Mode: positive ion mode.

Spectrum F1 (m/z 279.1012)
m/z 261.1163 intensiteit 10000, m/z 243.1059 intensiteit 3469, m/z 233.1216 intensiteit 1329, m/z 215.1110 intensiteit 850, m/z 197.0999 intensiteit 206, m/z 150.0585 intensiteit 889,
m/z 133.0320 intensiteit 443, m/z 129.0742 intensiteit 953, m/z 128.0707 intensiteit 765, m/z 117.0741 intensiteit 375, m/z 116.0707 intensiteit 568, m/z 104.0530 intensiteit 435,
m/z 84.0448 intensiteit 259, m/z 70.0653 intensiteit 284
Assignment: Ion formula C10H19N2O5S+; adduct and structure open. Some main peaks are unassigned, so the spectrum may be mixed. The spectrum may be mixed. Retention 448 s. Collision energy 30.

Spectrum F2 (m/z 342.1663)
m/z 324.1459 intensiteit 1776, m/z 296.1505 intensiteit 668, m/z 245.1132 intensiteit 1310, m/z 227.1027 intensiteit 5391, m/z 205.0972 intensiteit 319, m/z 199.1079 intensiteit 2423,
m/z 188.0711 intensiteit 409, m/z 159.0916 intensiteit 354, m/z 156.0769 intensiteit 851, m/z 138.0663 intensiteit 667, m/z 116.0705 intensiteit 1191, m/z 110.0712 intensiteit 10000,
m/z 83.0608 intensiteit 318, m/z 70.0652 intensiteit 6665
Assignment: Ranked ion formulas (unconfirmed): C15H24N3O6+, score 0.52. If right, neutral C15H23N3O6, [M+H]+. Under C15H24N3O6+: assigned ions: 245.1132 C10H17N2O5+, 227.1027 C10H15N2O4+, 199.1079 C9H15N2O3+, 188.0711 C11H10NO2+, 156.0769 C6H10N3O2+, 138.0663 C6H8N3O+, 116.0705 C5H10NO2+, 110.0712 C5H8N3+, 70.0652 C4H8N+. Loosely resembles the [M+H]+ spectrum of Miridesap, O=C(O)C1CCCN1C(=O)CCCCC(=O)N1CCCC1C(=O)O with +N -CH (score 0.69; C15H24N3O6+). The spectrum may be mixed. Retention 430 s. Collision energy 30.

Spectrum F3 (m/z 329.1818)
m/z 329.1826 intensiteit 2087 precursor, m/z 312.1558 intensiteit 1373 C14H22N3O5+, m/z 311.1322 intensiteit 3347, m/z 293.1214 intensiteit 1281, m/z 230.1135 intensiteit 1819 C9H16N3O4+, m/z 214.1187 intensiteit 10000 C9H16N3O3+,
m/z 213.0881 intensiteit 1028 C9H13N2O4+, m/z 197.0926 intensiteit 2017 C9H13N2O3+, m/z 196.0606 intensiteit 2986 C9H10NO4+, m/z 187.1078 intensiteit 1503 C8H15N2O3+, m/z 169.0974 intensiteit 1694 C8H13N2O2+, m/z 116.0706 intensiteit 6182 C5H10NO2+,
m/z 72.0808 intensiteit 8950 C4H10N+, m/z 70.0652 intensiteit 2461 C4H8N+
Assignment: [M+H]+ of C14H24N4O5; a weak lead is Val-Asn-Pro, CC(C)C(N)C(=O)NC(CC(N)=O)C(=O)N1CCCC1C(=O)O or something close to it. Class: Polypeptides. (p = 0.52). Retention 446 s. Collision energy 30.
Ranked candidates for C14H24N4O5 [M+H]+: Val-Asn-Pro, CC(C)C(N)C(=O)NC(CC(N)=O)C(=O)N1CCCC1C(=O)O, p=52%; something else, p=48%

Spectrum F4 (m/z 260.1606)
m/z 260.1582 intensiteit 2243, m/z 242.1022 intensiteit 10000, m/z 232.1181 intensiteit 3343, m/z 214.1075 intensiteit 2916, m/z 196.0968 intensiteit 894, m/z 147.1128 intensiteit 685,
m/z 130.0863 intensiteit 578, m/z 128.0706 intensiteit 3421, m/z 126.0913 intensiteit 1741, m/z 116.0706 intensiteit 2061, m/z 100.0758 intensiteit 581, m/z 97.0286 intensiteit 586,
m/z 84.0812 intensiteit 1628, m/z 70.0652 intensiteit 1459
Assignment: Ion formula probably C11H22N3O4+. The call may need more than this one scan. The spectrum may be mixed. Retention 435 s. Collision energy 30.

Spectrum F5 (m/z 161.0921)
m/z 161.0924 intensiteit 3086 precursor, m/z 143.0817 intensiteit 237, m/z 116.1073 intensiteit 594, m/z 116.0706 intensiteit 277, m/z 115.0865 intensiteit 1680 C5H11N2O+, m/z 90.0553 intensiteit 10000 C3H8NO2+,
m/z 87.0320 intensiteit 1227, m/z 72.0808 intensiteit 1366 C4H10N+
Assignment: Likely alanyl-L-alanine, CC(N)C(=O)NC(C)C(=O)O or a close isomer (C6H12N2O3, [M+H]+). Class: Carboxylic acids and derivatives. (p = 0.74). Retention 438 s. Collision energy 30.
Ranked candidates for C6H12N2O3 [M+H]+: alanyl-L-alanine, CC(N)C(=O)NC(C)C(=O)O, p=74%; something else, p=26%

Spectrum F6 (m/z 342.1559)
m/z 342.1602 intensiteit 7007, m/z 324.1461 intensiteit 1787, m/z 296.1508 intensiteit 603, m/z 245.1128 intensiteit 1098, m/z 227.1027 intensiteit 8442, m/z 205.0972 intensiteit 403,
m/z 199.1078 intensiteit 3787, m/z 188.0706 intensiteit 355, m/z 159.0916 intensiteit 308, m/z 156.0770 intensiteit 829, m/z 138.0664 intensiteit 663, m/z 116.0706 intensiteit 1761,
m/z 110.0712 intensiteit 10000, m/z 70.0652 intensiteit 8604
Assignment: Fragments with one fitting formula: 156.0770 C6H10N3O2+, 138.0664 C6H8N3O+, 116.0706 C5H10NO2+, 110.0712 C5H8N3+, 70.0652 C4H8N+. The spectrum may be mixed. Retention 428 s. Collision energy 30.

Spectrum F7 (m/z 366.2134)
m/z 366.2141 intensiteit 3660 precursor, m/z 348.2033 intensiteit 1384 C17H26N5O3+, m/z 330.1925 intensiteit 774 C17H24N5O2+, m/z 251.1503 intensiteit 10000 C12H19N4O2+, m/z 235.1187 intensiteit 923 C11H15N4O2+, m/z 229.1550 intensiteit 1854 C11H21N2O3+,
m/z 223.1555 intensiteit 5122 C11H19N4O+, m/z 206.1286 intensiteit 465 C11H16N3O+, m/z 178.1340 intensiteit 2209 C10H16N3+, m/z 138.0661 intensiteit 549 C6H8N3O+, m/z 116.0704 intensiteit 493 C5H10NO2+, m/z 110.0712 intensiteit 7202 C5H8N3+,
m/z 86.0970 intensiteit 566 C5H12N+, m/z 70.0651 intensiteit 1510 C4H8N+
Assignment: Ion C17H28N5O4+, likely [M+H]+ of C17H27N5O4; structure open. Class: Carboxylic acids and derivatives. (p = 0.98). Retention 443 s. Collision energy 30.
Ranked candidates for C17H27N5O4 [M+H]+: CCC(C)C(NC(=O)C(N)Cc1cnc[nH]1)C(=O)N1CCCC1C(=O)O, p=17%; CC(C)CC(NC(=O)C(N)Cc1cnc[nH]1)C(=O)N1CCCC1C(=O)O, p=16%; something else, p=67%

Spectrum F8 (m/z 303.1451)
m/z 303.1477 intensiteit 3123 precursor, m/z 285.1349 intensiteit 1465 C15H17N4O2+, m/z 257.1400 intensiteit 621 C14H17N4O+, m/z 228.1345 intensiteit 275, m/z 212.1182 intensiteit 262, m/z 204.0978 intensiteit 311,
m/z 157.0974 intensiteit 436 C7H13N2O2+, m/z 156.0770 intensiteit 742 C6H10N3O2+, m/z 147.0766 intensiteit 492 C5H11N2O3+, m/z 138.0664 intensiteit 555 C6H8N3O+, m/z 129.0659 intensiteit 304, m/z 110.0713 intensiteit 10000 C5H8N3+,
m/z 83.0610 intensiteit 276, m/z 72.0809 intensiteit 784 C4H10N+
Assignment: [M+H]+ of C15H18N4O3; a weak lead is Histidinyl-Phenylalanine, NC(Cc1cnc[nH]1)C(=O)NC(Cc1ccccc1)C(=O)O or something close to it. Class: Carboxylic acids and derivatives. (p = 0.52). Retention 429 s. Collision energy 30.
Ranked candidates for C15H18N4O3 [M+H]+: Histidinyl-Phenylalanine, NC(Cc1cnc[nH]1)C(=O)NC(Cc1ccccc1)C(=O)O, p=34%; Phe-his, NC(Cc1ccccc1)C(=O)NC(Cc1cnc[nH]1)C(=O)O, p=5%; something else, p=61%

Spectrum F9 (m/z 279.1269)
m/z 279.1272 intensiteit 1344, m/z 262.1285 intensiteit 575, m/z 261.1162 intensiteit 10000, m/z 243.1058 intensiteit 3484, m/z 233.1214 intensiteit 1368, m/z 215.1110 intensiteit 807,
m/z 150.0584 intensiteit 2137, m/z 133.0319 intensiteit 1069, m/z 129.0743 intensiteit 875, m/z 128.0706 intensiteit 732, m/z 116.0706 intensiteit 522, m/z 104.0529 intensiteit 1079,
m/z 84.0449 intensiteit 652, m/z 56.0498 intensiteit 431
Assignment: Ion formula C11H20NO7+; adduct and structure open. What was isolated is the M+1 isotope of that ion. Retention 446 s. Collision energy 30.

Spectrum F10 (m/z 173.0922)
m/z 173.0923 intensiteit 2053 precursor, m/z 70.0652 intensiteit 10000 C4H8N+
Assignment: [M+H]+ of C7H12N2O3; a weak lead is H-pro-gly-oh, O=C(O)CNC(=O)C1CCCN1 or something close to it. This scan alone may not settle the call. (p = 0.57). Retention 437 s. Collision energy 30.
Ranked candidates for C7H12N2O3 [M+H]+: H-pro-gly-oh, O=C(O)CNC(=O)C1CCCN1, p=57%; something else, p=43%

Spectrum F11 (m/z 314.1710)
m/z 314.1711 intensiteit 9595 precursor, m/z 296.0992 intensiteit 2023, m/z 278.0872 intensiteit 2227, m/z 217.1184 intensiteit 6313 C9H17N2O4+, m/z 213.1230 intensiteit 905 C10H17N2O3+, m/z 199.1079 intensiteit 1780 C9H15N2O3+,
m/z 195.1129 intensiteit 528 C10H15N2O2+, m/z 171.1129 intensiteit 997 C8H15N2O2+, m/z 152.0539 intensiteit 379, m/z 135.0275 intensiteit 515, m/z 126.0551 intensiteit 617 C6H8NO2+, m/z 116.0705 intensiteit 791 C5H10NO2+,
m/z 98.0602 intensiteit 637 C5H8NO+, m/z 70.0652 intensiteit 10000 C4H8N+
Assignment: [M+H]+ of C14H23N3O5; a weak lead is Pro-Pro-Thr, CC(O)C(NC(=O)C1CCCN1C(=O)C1CCCN1)C(=O)O or something close to it. Class: Polypeptides. (p = 0.65). Retention 428 s. Collision energy 30.
Ranked candidates for C14H23N3O5 [M+H]+: Pro-Pro-Thr, CC(O)C(NC(=O)C1CCCN1C(=O)C1CCCN1)C(=O)O, p=65%; something else, p=35%

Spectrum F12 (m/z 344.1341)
m/z 326.1234 intensiteit 10000 C15H20NO7+, m/z 308.1129 intensiteit 3367 C15H18NO6+, m/z 280.1180 intensiteit 2192 C14H18NO5+, m/z 233.0182 intensiteit 1107, m/z 215.0080 intensiteit 2427, m/z 194.0815 intensiteit 598 C10H12NO3+,
m/z 182.0813 intensiteit 1482 C9H12NO3+, m/z 165.0547 intensiteit 1582 C9H9O3+, m/z 148.0753 intensiteit 1019 C9H10NO+, m/z 136.0760 intensiteit 1266 C8H10NO+, m/z 134.0325 intensiteit 5918, m/z 123.0441 intensiteit 493 C7H7O2+,
m/z 81.0340 intensiteit 4941 C5H5O+, m/z 70.0653 intensiteit 493 C4H8N+
Assignment: Likely N-Fructosyl tyrosine, O=C(O)C(Cc1ccc(O)cc1)NCC1(O)OC(CO)C(O)C1O or a close isomer (C15H21NO8, [M+H]+). Class: Carboxylic acids and derivatives. (p = 0.70). Retention 447 s. Collision energy 30.
Ranked candidates for C15H21NO8 [M+H]+: N-Fructosyl tyrosine, O=C(O)C(Cc1ccc(O)cc1)NCC1(O)OC(CO)C(O)C1O, p=8%; N-(1-deoxy-fructopyranos-1-yl)-tyrosine betaine, O=C(O)C(Cc1ccc(O)cc1)NCC1(O)OCC(O)C(O)C1O, p=7%; something else, p=85%

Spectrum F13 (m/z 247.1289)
m/z 247.1290 intensiteit 5527 precursor, m/z 230.1022 intensiteit 2222 C10H16NO5+, m/z 229.1181 intensiteit 427 C10H17N2O4+, m/z 201.1240 intensiteit 278, m/z 184.0970 intensiteit 2769 C9H14NO3+, m/z 156.1019 intensiteit 566 C8H14NO2+,
m/z 148.0602 intensiteit 137, m/z 130.0499 intensiteit 1771 C5H8NO3+ (*C(=O)CCC(N)C(=O)O), m/z 118.0862 intensiteit 8936 C5H12NO2+ (*NC(C(=O)O)C(C)C), m/z 102.0550 intensiteit 194, m/z 86.0967 intensiteit 156, m/z 84.0449 intensiteit 4331 C4H6NO+,
m/z 72.0808 intensiteit 10000 C4H10N+ valine immonium, m/z 55.0545 intensiteit 346
Assignment: Likely gamma-glutamylvaline, CC(C)C(NC(=O)CCC(N)C(=O)O)C(=O)O (C10H18N2O5, [M+H]+). Class: Carboxylic acids and derivatives. (p = 0.71). Retention 437 s. Collision energy 30.
Ranked candidates for C10H18N2O5 [M+H]+: gamma-glutamylvaline, CC(C)C(NC(=O)CCC(N)C(=O)O)C(=O)O, p=71%; 2-amino-5-[[(1S)-1-carboxybutyl]amino]-5-oxopentanoic acid, CCCC(NC(=O)CCC(N)C(=O)O)C(=O)O, p=4%; something else, p=25%

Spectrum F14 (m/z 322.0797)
m/z 305.1862 intensiteit 140, m/z 234.1129 intensiteit 175, m/z 177.0546 intensiteit 233, m/z 160.0351 intensiteit 125, m/z 112.0504 intensiteit 10000 C4H6N3O+, m/z 81.0340 intensiteit 974 C5H5O+,
m/z 72.0807 intensiteit 137
Assignment: Ion formula probably C10H17N3O7P+. This scan alone may not settle the call. (p = 0.75). Retention 445 s. Collision energy 30.

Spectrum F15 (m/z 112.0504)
m/z 112.0505 intensiteit 10000 precursor, m/z 95.0243 intensiteit 1197 C4H3N2O+, m/z 94.0404 intensiteit 141 C4H4N3+, m/z 69.0448 intensiteit 502 C3H5N2+
Assignment: Likely Cytosine, N=c1ccnc(O)[nH]1 or a close isomer (C4H5N3O, [M+H]+). Class: Diazines. (p = 0.74). Retention 444 s. Collision energy 30.
Ranked candidates for C4H5N3O [M+H]+: Cytosine, N=c1ccnc(O)[nH]1, p=45%; something else, p=55%

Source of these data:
MS platform: Thermo Q Exactive HF hybrid Orbitrap
Study design: Mice of the genetically resistant CBA/J strain were switched for two days to a free L-amino acid diet, a casein diet or vivarium chow, without infection. Small intestinal content metabolomics asks how dietary amino acids change the gut metabolome that supports Salmonella Typhimurium colonization.
Sample metadata: run type: pooled QC; material: Feces; chromatography: HILIC; XBridge BEH Amide (100 x 2.1mm,2.5um)
Study: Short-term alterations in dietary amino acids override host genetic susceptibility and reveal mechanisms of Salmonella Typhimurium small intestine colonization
